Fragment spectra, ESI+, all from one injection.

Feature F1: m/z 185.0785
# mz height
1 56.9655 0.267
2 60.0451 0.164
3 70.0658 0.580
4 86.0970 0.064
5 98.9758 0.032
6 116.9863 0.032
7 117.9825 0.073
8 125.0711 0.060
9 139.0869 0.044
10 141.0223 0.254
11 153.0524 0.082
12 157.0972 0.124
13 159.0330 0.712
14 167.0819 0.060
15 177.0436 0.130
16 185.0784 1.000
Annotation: Losses from the precursor: CH4O to 153.0524. Small ions: 139.0869 C7H11N2O+, 125.0711 C6H9N2O+. Elutes at 17 s.

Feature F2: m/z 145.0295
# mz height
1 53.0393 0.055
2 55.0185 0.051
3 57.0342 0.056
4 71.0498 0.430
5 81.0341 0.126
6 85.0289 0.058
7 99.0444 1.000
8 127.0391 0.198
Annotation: Reads as inorganic or metal-containing ion. A better scan would help confirm this. Confidence 0.78. Elutes at 17 s.

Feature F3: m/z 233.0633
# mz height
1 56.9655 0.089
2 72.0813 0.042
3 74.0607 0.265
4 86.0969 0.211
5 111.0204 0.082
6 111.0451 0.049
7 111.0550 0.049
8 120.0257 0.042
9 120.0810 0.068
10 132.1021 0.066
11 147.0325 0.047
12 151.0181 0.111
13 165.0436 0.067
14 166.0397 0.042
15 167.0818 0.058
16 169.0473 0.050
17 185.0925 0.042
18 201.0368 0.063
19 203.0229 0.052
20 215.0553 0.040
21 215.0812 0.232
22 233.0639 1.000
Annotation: Losses from the precursor: CH4O to 201.0368, CH2O2 + H2O to 169.0473. Small ions: 111.0550 C5H7N2O+, 74.0607 C3H8NO+. Elutes at 17 s.

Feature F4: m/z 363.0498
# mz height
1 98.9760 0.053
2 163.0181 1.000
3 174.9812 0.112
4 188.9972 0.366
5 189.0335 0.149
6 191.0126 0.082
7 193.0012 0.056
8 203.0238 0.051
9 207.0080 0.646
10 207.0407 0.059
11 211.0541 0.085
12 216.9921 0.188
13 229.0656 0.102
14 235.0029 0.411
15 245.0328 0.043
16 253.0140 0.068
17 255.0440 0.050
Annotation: Reads as metal adduct ion. Confidence 0.69. Elutes at 18 s.

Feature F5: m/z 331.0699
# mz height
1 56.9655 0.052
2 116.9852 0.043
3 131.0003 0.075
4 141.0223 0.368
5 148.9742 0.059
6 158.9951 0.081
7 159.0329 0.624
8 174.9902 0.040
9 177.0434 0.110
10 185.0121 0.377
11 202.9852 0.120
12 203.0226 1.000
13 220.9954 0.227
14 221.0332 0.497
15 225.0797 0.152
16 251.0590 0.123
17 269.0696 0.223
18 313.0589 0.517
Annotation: Losses from the precursor: H2O to 313.0589, C6H10O4 to 185.0121. Elutes at 18 s.

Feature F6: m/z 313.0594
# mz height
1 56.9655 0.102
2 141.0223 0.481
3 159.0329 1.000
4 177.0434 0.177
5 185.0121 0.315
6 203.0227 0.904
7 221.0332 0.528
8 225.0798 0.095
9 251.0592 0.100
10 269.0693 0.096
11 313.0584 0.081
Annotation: Probably not a sample metabolite as such: calcium adduct ion, CaC12H17O7+. Confidence 0.67. Elutes at 18 s.

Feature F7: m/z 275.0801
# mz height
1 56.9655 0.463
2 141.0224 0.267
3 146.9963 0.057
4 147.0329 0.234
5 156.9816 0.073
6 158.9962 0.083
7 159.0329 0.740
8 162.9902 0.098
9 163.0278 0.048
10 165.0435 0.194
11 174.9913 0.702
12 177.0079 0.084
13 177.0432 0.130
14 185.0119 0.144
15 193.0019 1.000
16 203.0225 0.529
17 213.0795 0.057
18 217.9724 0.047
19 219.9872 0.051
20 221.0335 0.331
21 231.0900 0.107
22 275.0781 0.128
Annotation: Probably not a sample metabolite as such: calcium adduct ion, CaC7H22NO5Cl+. Confidence 0.64. Elutes at 19 s.

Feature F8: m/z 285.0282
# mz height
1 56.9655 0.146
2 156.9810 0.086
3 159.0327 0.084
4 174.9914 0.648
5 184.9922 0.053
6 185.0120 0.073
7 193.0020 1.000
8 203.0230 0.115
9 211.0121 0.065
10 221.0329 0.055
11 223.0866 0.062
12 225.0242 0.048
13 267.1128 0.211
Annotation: Reads as metal adduct ion. Confidence 0.52. Elutes at 19 s.

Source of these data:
Organisms in the study include: Botrytis cinerea, Bacillus subtilis
MS platform: Q Exactive HF
Method: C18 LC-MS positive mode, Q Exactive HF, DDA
Title: Botrytis-Bacillus - Interaction
Tags: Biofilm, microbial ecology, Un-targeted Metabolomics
